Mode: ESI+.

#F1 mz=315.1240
77.0380 (4, C6H5+), 81.0676 (4), 83.0487 (4, C5H7O+), 95.0578 (2), 98.0605 (3), 105.0336 (37, C7H5O+), 135.0838 (3), 137.1017 (5), 149.0604 (100, C9H9O2+), 150.0655 (5), 153.1290 (3), 154.1213 (3), 155.1118 (2), 172.1282 (3), 193.1446 (2), 200.1663 (15), 210.1455 (3), 214.1095 (4)
Tentatively Diethylene glycol dibenzoate, O=C(OCCOCCOC(=O)c1ccccc1)c1ccccc1 or a related isomer (C18H18O5, [M+H]+). A better scan would help confirm this. It comes off at 3.3 min.
Ranked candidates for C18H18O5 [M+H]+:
- Diethylene glycol dibenzoate, O=C(OCCOCCOC(=O)c1ccccc1)c1ccccc1 (39%)
- other (61%)

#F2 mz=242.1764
81.0688 (1), 88.0758 (3, C4H10NO+), 95.0857 (2, C7H11+), 96.0800 (1), 97.0668 (1), 98.0612 (2, C5H8NO+), 109.0631 (1), 110.1017 (1), 114.0552 (2, C5H8NO2+), 119.0523 (2), 137.0950 (1), 154.1250 (2), 182.1532 (1), 196.1697 (1, C12H22NO+ (loss of CH2O2)), 214.1812 (3, C12H24NO2+ (loss of CO)), 224.1653 (21, C13H22NO2+ (loss of H2O)), 225.1661 (2), 242.1767 (100, C13H24NO3+ (precursor))
C13H24NO3+; most likely C13H23NO3 as [M+H]+. No structure assigned. It comes off at 3.3 min.

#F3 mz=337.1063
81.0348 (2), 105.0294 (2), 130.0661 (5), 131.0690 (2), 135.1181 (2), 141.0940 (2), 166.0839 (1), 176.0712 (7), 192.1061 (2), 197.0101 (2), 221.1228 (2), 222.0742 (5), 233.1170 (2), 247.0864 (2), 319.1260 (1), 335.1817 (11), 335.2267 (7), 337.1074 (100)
Ion formula probably C18H18NaO5+. A better scan would help confirm this. It comes off at 3.2 min.

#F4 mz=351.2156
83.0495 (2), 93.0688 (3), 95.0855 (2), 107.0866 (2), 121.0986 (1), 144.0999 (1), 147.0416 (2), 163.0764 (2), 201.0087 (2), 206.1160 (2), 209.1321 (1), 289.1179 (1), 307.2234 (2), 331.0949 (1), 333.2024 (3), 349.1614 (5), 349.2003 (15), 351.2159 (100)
Ion formula probably C18H32NaO5+. A better scan would help confirm this. It comes off at 3.3 min.

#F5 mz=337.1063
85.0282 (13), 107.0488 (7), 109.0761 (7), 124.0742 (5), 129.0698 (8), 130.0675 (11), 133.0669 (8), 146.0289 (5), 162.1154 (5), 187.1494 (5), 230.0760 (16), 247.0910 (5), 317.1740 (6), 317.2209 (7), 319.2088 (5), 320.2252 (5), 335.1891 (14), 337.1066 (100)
Ion formula probably C18H18NaO5+. A better scan would help confirm this. It comes off at 3.1 min.

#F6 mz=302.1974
81.0692 (7, C6H9+), 85.0277 (7), 86.0236 (15, C3H4NO2+), 96.0815 (27, C6H10N+), 99.0792 (6), 101.0588 (9), 105.0352 (16), 112.1106 (10), 132.0300 (100, C4H6NO4+), 133.0320 (8), 142.0864 (44, C7H12NO2+), 145.0169 (7), 147.0655 (7, C6H11O4+), 163.1114 (9), 188.0934 (45, C8H14NO4+), 227.1282 (21, C12H19O4+ (loss of C3H9NO)), 230.0733 (7), 256.1912 (39, C14H26NO3+ (loss of CH2O2))
C15H28NO5+; most likely C15H27NO5 as [M+H]+. No structure assigned. It comes off at 3.1 min.

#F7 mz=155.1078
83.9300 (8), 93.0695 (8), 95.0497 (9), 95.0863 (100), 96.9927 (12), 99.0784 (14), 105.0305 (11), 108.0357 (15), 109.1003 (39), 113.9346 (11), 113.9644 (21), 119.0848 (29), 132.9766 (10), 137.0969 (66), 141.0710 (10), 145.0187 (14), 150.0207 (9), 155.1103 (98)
Losses from the precursor: H2O to 137.0969, C2H4O2 to 95.0863. Fragments with one fitting formula: 137.0969 C9H13O+, 95.0863 C7H11+, 95.0497 C6H7O+, 93.0695 C7H9+. It comes off at 3.2 min.

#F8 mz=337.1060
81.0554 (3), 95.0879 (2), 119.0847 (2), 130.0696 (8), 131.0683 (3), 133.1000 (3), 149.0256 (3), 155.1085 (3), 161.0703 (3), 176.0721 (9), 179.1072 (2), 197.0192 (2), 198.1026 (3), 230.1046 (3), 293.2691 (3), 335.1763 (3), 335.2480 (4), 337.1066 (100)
Ion formula probably C18H18NaO5+. A better scan would help confirm this. It comes off at 3.2 min.

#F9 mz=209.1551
81.0688 (9), 95.0863 (6, C7H11+), 105.0338 (66, C7H5O+), 105.0701 (7, C8H9+), 107.0848 (10), 109.1014 (8, C8H13+), 121.1028 (8), 133.1017 (41, C10H13+ (loss of C3H8O2)), 135.0800 (10), 135.1167 (16, C10H15+ (loss of C3H6O2)), 137.0974 (38, C9H13O+ (loss of C4H8O)), 149.0605 (100), 149.1355 (11), 151.1498 (7), 153.0929 (6), 163.1137 (11), 175.1497 (11), 193.1624 (8)
The ion is C13H21O2+. A better scan would help confirm this. It comes off at 3.2 min.
Ranked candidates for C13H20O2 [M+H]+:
- CC(=O)C=CC12OC1(C)CCCC2(C)C (41%)
- hydroxy-beta-ionone, CC(=O)C=CC1=C(C)CC(O)CC1(C)C (6%)
- Nectriatone C, CC(=O)C=CC1(C)C(C)CCC(=O)C1C (4%)
- other (49%)

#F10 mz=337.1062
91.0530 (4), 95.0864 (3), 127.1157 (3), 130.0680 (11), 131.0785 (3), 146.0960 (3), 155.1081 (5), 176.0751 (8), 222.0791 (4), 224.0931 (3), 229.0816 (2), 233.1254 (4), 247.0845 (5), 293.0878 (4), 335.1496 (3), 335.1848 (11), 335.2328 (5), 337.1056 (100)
Ion formula probably C18H18NaO5+. A better scan would help confirm this. It comes off at 3.2 min.

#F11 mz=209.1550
95.0865 (11, C7H11+), 105.0333 (41, C7H5O+), 107.0862 (14, C8H11+), 109.1024 (26, C8H13+), 119.0870 (9, C9H11+ (loss of C4H10O2)), 121.1018 (14, C9H13+ (loss of C4H8O2)), 122.0741 (8), 133.1022 (56, C10H13+ (loss of C3H8O2)), 134.1051 (9), 135.0817 (29, C9H11O+ (loss of C4H10O)), 135.1178 (24, C10H15+ (loss of C3H6O2)), 137.0969 (47, C9H13O+ (loss of C4H8O)), 149.0611 (100), 149.1322 (24, C11H17+ (loss of C2H4O2)), 151.1122 (9, C10H15O+ (loss of C3H6O)), 175.1472 (11), 191.1479 (10), 193.1600 (15)
C13H21O2+; most likely C13H20O2 as [M+H]+. No structure assigned. It comes off at 3.2 min.
Ranked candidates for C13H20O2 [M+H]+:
- CC(=O)C=CC12OC1(C)CCCC2(C)C (12%)
- CC1=CC(=O)CC(C)(C)C1C=CC(C)O (6%)
- other (82%)

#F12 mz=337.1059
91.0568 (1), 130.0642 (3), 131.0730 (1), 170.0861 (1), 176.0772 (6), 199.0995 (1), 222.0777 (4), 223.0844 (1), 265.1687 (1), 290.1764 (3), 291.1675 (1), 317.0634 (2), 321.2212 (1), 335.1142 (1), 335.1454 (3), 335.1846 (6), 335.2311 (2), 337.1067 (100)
Ion formula probably C18H18NaO5+. A better scan would help confirm this. It comes off at 3.1 min.

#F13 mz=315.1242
85.0285 (4, C4H5O2+), 90.0563 (2), 91.0532 (2), 97.0631 (4), 99.0443 (3), 105.0343 (33, C7H5O+ benzoyl), 129.0612 (2), 149.0304 (4), 149.0607 (100, C9H9O2+ (piece *CCOC(=O)c1ccccc1)), 150.0656 (10), 151.0641 (2), 187.0231 (2), 223.1113 (2), 313.2042 (3)
[M+H]+ of C18H18O5, probably Diethylene glycol dibenzoate, O=C(OCCOCCOC(=O)c1ccccc1)c1ccccc1. A better scan would help confirm this. It comes off at 3.3 min.
Ranked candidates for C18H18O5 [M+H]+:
- Diethylene glycol dibenzoate, O=C(OCCOCCOC(=O)c1ccccc1)c1ccccc1 (87%)
- other (13%)

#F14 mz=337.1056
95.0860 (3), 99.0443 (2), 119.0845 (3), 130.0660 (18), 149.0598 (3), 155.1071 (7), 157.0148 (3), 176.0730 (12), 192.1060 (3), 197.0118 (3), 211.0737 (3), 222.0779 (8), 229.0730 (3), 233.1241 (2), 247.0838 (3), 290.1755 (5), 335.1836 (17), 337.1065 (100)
Ion formula probably C18H18NaO5+. A better scan would help confirm this. It comes off at 3.2 min.

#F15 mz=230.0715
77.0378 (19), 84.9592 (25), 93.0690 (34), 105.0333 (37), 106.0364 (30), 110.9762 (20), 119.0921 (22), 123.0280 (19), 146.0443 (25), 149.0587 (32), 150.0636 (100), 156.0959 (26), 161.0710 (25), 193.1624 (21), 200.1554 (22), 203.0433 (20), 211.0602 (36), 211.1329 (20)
Not annotated. It comes off at 3.1 min.

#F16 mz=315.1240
105.0342 (31, C7H5O+ benzoyl), 149.0600 (100, C9H9O2+ (piece *CCOC(=O)c1ccccc1)), 150.0647 (14), 199.0659 (3), 200.1678 (5), 219.1110 (2), 222.1510 (2), 255.1562 (2), 268.1660 (2), 299.2049 (2)
[M+H]+ of C18H18O5, probably Diethylene glycol dibenzoate, O=C(OCCOCCOC(=O)c1ccccc1)c1ccccc1. A better scan would help confirm this. It comes off at 3.3 min.
Ranked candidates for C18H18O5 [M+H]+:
- Diethylene glycol dibenzoate, O=C(OCCOCCOC(=O)c1ccccc1)c1ccccc1 (87%)
- other (13%)

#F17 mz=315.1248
85.0278 (18, C4H5O2+), 105.0333 (31, C7H5O+), 106.0387 (3), 125.0605 (4), 143.1114 (2), 149.0607 (100, C9H9O2+), 150.0642 (6), 153.1264 (5), 155.1087 (3), 212.0973 (2), 221.0997 (3), 253.1748 (3), 255.1600 (13), 259.2051 (3), 265.0977 (2), 269.1460 (2), 296.1451 (2), 313.1648 (21)
[M+H]+ of C18H18O5; best candidate, uncertain: Diethylene glycol dibenzoate, O=C(OCCOCCOC(=O)c1ccccc1)c1ccccc1. It comes off at 3.4 min.
Ranked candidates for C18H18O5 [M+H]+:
- Diethylene glycol dibenzoate, O=C(OCCOCCOC(=O)c1ccccc1)c1ccccc1 (52%)
- other (48%)

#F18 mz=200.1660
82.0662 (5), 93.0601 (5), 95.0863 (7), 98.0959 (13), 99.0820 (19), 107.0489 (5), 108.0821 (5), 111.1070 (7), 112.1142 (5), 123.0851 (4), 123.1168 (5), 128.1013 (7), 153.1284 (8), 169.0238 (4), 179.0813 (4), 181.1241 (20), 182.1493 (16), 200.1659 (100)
Ion formula probably C11H22NO2+. A better scan would help confirm this. It comes off at 3.2 min.

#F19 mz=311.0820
92.0493 (6, C6H6N+ (piece *c1ccc(N)cc1)), 108.0445 (16, C6H6NO+), 127.0511 (1), 141.0554 (2, C7H9O3+), 149.0596 (1), 154.0609 (2, C6H8N3O2+ (piece *Nc1cc(OC)nc(OC)n1)), 155.0700 (3, C8H11O3+), 156.0121 (25, C6H6NO2S+ (piece *S(=O)(=O)c1ccc(N)cc1)), 156.0779 (36, C6H10N3O2+ (piece *Nc1cc(OC)nc(OC)n1)), 157.0135 (2), 157.0815 (3), 173.0585 (2), 218.0258 (5, C9H6N4OS+•), 245.1075 (6), 246.1070 (1), 309.1703 (3), 309.2213 (1), 311.0830 (100, C12H15N4O4S+ (precursor))
[M+H]+ of C12H14N4O4S, probably Sulfadimethoxine, COc1cc(NS(=O)(=O)c2ccc(N)cc2)nc(OC)n1. Likely class: Benzene and substituted derivatives. It comes off at 3.2 min.
Ranked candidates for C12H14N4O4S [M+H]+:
- Sulfadimethoxine, COc1cc(NS(=O)(=O)c2ccc(N)cc2)nc(OC)n1 (78%)
- sulphamoprine, COc1cc(OC)nc(NS(=O)(=O)c2ccc(N)cc2)n1 (9%)
- Sulfadoxine, COc1ncnc(NS(=O)(=O)c2ccc(N)cc2)c1OC (5%)
- other (8%)

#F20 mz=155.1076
85.0288 (17, C4H5O2+ (loss of C5H10)), 93.0714 (16), 95.0490 (6, C6H7O+ (loss of C3H8O)), 95.0860 (100, C7H11+ (loss of C2H4O2)), 96.0897 (7), 99.0424 (7), 99.0809 (16, C6H11O+ (loss of C3H4O)), 109.1015 (32, C8H13+ (loss of CH2O2)), 113.0579 (11), 113.9643 (4), 119.0856 (23, C9H11+ (loss of 2 H2O)), 120.0890 (6), 127.1122 (13, C8H15O+ (loss of CO)), 131.9767 (4), 133.0508 (4), 137.0964 (17, C9H13O+ (loss of H2O)), 142.0601 (15), 155.1078 (82, C9H15O2+ (precursor))
C9H15O2+; most likely C9H14O2 as [M+H]+. No structure assigned. It comes off at 3.3 min.
Ranked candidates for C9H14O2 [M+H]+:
- 5-pent-1-enyloxolan-2-one, CCCC=CC1CCC(=O)O1 (14%)
- 5-(3-methylbut-1-enyl)oxolan-2-one, CC(C)C=CC1CCC(=O)O1 (4%)
- other (82%)

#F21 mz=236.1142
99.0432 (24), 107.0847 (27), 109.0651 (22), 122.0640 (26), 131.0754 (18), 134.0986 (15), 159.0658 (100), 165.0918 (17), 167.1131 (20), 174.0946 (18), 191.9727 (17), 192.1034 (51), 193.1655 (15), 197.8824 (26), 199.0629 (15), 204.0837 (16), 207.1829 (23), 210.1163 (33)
Ion formula probably C9H18NO6+. A better scan would help confirm this. It comes off at 3.0 min.

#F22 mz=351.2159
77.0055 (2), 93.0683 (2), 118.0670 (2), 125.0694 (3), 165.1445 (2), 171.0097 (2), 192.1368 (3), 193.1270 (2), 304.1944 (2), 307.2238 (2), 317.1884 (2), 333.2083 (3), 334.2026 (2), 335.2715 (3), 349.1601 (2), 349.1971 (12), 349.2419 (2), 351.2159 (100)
Ion formula probably C18H32NaO5+. A better scan would help confirm this. It comes off at 3.3 min.

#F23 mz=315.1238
85.0288 (26, C4H5O2+), 95.0870 (2), 105.0344 (23, C7H5O+ benzoyl), 109.1025 (2), 149.0607 (100, C9H9O2+ (piece *CCOC(=O)c1ccccc1)), 150.0641 (15), 157.0505 (3), 158.0090 (2), 175.1189 (2), 200.1670 (7), 201.1002 (2), 209.1192 (8), 255.1602 (9), 263.1647 (2), 271.1416 (2), 287.1404 (2)
[M+H]+ of C18H18O5, probably Diethylene glycol dibenzoate, O=C(OCCOCCOC(=O)c1ccccc1)c1ccccc1. It comes off at 3.3 min.
Ranked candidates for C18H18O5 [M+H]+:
- Diethylene glycol dibenzoate, O=C(OCCOCCOC(=O)c1ccccc1)c1ccccc1 (78%)
- other (22%)

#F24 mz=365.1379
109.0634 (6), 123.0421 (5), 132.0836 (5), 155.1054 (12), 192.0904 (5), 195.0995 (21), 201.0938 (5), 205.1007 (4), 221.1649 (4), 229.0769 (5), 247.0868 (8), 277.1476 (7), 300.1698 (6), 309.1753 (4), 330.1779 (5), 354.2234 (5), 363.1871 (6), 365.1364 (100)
Ion formula probably C20H22NaO5+. It comes off at 3.3 min.

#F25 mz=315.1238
85.0280 (16, C4H5O2+), 95.0491 (2), 105.0332 (37, C7H5O+), 105.0696 (3), 123.0813 (3), 127.0771 (4), 133.1018 (5, C10H13+), 135.1197 (3), 149.0610 (100, C9H9O2+), 150.0650 (14), 163.1136 (3), 199.0878 (3), 209.1197 (7), 246.0782 (3), 255.1620 (7), 267.0568 (3), 277.0987 (4), 313.1628 (25)
Tentatively Diethylene glycol dibenzoate, O=C(OCCOCCOC(=O)c1ccccc1)c1ccccc1 or a related isomer (C18H18O5, [M+H]+). A better scan would help confirm this. It comes off at 3.4 min.
Ranked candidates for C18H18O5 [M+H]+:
- Diethylene glycol dibenzoate, O=C(OCCOCCOC(=O)c1ccccc1)c1ccccc1 (48%)
- other (52%)

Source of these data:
Organism: Homo sapiens
Mass spectrometer: maXis
Preparation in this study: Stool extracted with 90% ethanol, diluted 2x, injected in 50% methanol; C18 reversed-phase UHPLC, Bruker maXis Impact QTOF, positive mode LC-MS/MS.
This injection: extract: 90% ethanol; material: stool; clinical group: rotavirus vaccine non-responder; treatment: antibiotic use: <1 week; cesarean delivery: No
Dataset: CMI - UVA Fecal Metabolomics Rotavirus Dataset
